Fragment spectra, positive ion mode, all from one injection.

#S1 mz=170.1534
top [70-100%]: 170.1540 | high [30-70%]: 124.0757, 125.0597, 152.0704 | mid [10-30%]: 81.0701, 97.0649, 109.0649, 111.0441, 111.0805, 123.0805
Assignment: Ion formula C10H20NO+; adduct and structure open. Observed at 62 s.

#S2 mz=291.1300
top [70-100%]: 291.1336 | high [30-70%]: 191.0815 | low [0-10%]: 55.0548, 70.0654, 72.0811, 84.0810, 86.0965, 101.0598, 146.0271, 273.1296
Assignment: Small ions: 86.0965 C5H12N+, 84.0810 C5H10N+, 72.0811 C4H10N+, 70.0654 C4H8N+, 55.0548 C4H7+. Commonly read as 86.0965 (leucine or isoleucine immonium), 84.0810 (lysine or pipecolate immonium), 70.0654 (proline immonium), though other structures fit. Ranked ion formulas (unconfirmed): C10H19N4O6+ 0.15. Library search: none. Observed at 59 s.

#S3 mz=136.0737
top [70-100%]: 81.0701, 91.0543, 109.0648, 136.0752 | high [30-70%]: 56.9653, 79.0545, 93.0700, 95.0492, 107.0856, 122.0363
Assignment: Small ions: 81.0701 C6H9+. No formula scored well. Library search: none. Observed at 65 s.

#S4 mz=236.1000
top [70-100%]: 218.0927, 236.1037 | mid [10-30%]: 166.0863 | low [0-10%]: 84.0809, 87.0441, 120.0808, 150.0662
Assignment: Best ion formula, uncertain: C11H14N3O3+. Observed at 62 s.
Annotated peaks: 84.0809 = C5H10N+ loss of C6H4N2O3; 87.0441 = C4H7O2+ loss of C7H7N3O; 120.0808 = C8H10N+ loss of C3H4N2O3; 150.0662 = C7H8N3O+ loss of C4H6O2; 166.0863 = C9H12NO2+ loss of C2H2N2O; 218.0927 = C11H12N3O2+ loss of H2O; 236.1037 = C11H14N3O3+ (precursor)

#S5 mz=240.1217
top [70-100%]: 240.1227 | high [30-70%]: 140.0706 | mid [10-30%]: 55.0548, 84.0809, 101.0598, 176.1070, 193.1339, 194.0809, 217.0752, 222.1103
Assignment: Ion C12H18NO4+, likely [M+H]+ of C12H17NO4; structure open. Observed at 60 s.
Annotated peaks: 55.0548 = C4H7+ loss of C8H11NO4; 84.0809 = C5H10N+ loss of C7H8O4; 101.0598 = C5H9O2+ loss of C7H9NO2; 140.0706 = C7H10NO2+ loss of C5H8O2; 176.1070 = C11H14NO+ loss of CH2O2 + H2O; 194.0809 = C10H12NO3+ loss of C2H6O; 240.1227 = C12H18NO4+ (precursor)

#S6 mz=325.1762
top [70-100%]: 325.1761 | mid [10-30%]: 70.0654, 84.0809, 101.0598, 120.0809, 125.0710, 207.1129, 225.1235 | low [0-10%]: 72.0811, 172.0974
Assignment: Ion C16H25N2O5+, likely [M+H]+ of C16H24N2O5; structure open. Observed at 66 s.
Annotated peaks: 70.0654 = C4H8N+; 72.0811 = C4H10N+; 84.0809 = C5H10N+; 101.0598 = C5H9O2+; 120.0809 = C8H10N+; 125.0710 = C6H9N2O+; 172.0974 = C8H14NO3+ loss of C8H11NO2; 207.1129 = C11H15N2O2+ loss of C5H10O3; 225.1235 = C11H17N2O3+ loss of C5H8O2; 325.1761 = C16H25N2O5+ (precursor)

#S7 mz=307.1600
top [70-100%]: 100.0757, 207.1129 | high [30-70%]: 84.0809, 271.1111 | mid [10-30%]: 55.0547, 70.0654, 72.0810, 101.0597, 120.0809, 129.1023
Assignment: Small ions: 120.0809 C8H10N+, 84.0809 C5H10N+, 72.0810 C4H10N+, 70.0654 C4H8N+, 55.0547 C4H7+. Commonly read as 120.0809 (phenylalanine immonium), 84.0809 (lysine or pipecolate immonium), 70.0654 (proline immonium), though other structures fit. No formula scored well. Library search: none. Observed at 63 s.

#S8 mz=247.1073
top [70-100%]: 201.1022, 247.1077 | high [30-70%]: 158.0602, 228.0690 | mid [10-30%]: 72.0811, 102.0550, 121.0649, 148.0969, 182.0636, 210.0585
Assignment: Ion C13H15N2O3+, likely [M+H]+ of C13H14N2O3; structure open. Observed at 61 s.
Annotated peaks: 72.0811 = C4H10N+ loss of C9H5NO3; 102.0550 = C4H8NO2+ loss of C9H7NO; 121.0649 = C8H9O+ loss of C5H6N2O2; 158.0602 = C10H8NO+ loss of C3H7NO2; 201.1022 = C12H13N2O+ loss of CH2O2; 247.1077 = C13H15N2O3+ (precursor)

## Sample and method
Source: Homo sapiens
Mass spectrometer: Q Exactive
Sample metadata: clinical group: healthy; material: feces; method: C18 positive ESI, Q Exactive; extract: ethanol-water (9:1)
Project: Amerindians UrbanizationGradient
MassIVE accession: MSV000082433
